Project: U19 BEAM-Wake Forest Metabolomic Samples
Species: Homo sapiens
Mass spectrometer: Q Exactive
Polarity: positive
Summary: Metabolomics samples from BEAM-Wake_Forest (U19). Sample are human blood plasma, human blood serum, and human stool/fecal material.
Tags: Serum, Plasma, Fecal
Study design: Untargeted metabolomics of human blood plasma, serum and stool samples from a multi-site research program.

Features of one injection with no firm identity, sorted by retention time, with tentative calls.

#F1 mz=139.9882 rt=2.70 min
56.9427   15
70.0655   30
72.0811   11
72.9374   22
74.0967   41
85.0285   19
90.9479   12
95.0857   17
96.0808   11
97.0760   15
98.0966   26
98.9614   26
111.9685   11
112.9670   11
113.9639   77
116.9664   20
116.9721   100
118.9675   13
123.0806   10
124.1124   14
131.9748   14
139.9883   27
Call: Reads as inorganic or metal-containing ion. (p = 0.80)

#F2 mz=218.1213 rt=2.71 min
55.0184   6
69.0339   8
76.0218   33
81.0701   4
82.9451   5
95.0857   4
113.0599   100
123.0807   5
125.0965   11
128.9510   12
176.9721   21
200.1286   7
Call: Ion formula probably C10H20NO2S+. This spectrum alone may not be enough to confirm it. (p = 0.71).
Peak assignments: m/z 125.0965 C8H13O+ | m/z 123.0807 C8H11O+ | m/z 113.0599 C6H9O2+ | m/z 95.0857 C7H11+ | m/z 81.0701 C6H9+ | m/z 76.0218 C2H6NS+ | m/z 69.0339 C4H5O+ | m/z 55.0184 C3H3O+

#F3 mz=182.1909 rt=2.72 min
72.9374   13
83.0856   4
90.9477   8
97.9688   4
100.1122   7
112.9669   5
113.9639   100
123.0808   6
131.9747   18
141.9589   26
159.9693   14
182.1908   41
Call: The ion is C12H24N+. Some main peaks are unassigned, so the spectrum may be mixed.

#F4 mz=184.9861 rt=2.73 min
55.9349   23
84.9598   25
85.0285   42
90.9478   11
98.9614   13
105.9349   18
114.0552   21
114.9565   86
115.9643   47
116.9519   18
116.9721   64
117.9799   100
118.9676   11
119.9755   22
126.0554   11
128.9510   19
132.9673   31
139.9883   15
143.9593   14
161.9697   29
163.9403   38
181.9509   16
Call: Reads as inorganic or metal-containing ion. (p = 0.80)

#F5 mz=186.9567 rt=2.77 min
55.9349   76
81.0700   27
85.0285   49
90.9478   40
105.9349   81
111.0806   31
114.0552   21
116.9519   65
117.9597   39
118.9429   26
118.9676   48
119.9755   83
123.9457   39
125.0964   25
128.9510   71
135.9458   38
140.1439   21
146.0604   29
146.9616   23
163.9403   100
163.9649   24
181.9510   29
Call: Reads as inorganic or metal-containing ion. (p = 0.80)

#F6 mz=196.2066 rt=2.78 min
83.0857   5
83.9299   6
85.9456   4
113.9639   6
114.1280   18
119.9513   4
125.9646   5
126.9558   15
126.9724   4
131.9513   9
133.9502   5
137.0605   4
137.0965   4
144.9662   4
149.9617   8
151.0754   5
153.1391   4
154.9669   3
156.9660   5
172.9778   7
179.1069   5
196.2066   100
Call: Ion formula probably C13H26N+. A better scan would help confirm this.

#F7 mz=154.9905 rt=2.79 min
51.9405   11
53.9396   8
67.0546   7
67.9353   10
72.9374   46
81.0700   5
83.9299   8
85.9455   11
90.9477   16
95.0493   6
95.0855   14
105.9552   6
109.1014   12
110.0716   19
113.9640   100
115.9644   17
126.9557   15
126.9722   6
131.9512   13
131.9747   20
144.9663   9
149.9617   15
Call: Reads as inorganic or metal-containing ion. (p = 0.80)

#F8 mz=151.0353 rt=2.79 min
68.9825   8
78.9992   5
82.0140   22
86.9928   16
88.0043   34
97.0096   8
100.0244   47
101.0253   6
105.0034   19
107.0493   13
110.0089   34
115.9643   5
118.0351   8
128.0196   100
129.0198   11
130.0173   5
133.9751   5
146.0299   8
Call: Likely magnesium adduct ion: MgC5H7N2O2+. A better scan would help confirm this. (p = 0.77)
